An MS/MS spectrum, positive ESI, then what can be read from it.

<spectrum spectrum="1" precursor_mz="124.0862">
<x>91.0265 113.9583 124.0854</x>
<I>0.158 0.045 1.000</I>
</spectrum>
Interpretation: Ion formula probably C6H10N3+. A better scan would help confirm this. RT 6.0 min.

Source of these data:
Organism: Mus musculus
Mass spectrometer: maXis
Dataset: CalTech murine model autism study
Accession: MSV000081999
